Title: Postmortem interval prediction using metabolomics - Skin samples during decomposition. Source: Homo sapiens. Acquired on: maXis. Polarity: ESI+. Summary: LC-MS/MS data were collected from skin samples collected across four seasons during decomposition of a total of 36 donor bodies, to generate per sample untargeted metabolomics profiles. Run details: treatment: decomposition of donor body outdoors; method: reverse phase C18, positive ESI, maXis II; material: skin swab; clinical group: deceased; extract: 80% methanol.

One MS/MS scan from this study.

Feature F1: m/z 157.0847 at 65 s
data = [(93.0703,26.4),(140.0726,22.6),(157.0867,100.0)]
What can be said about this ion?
Ion formula probably C8H13O3+. A better scan would help confirm this.
Possible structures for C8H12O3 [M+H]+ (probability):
- Terreinlactone A2, CC=CC1(O)CCOC(=O)C1 0.07
- 6-hydroxy-8-methyl-2-oxabicyclo[3.2.1]octan-3-one, CC1C2CC(O)C1CC(=O)O2 0.03
- 2-(2-methyl-3,4-dihydropyran-2-yl)acetic acid, CC1(CC(=O)O)CCC=CO1 0.03
- something else 0.87
Peak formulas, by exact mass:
- 157.0867 precursor
- 93.0703 C7H9+ (CH2O2 + H2O lost)
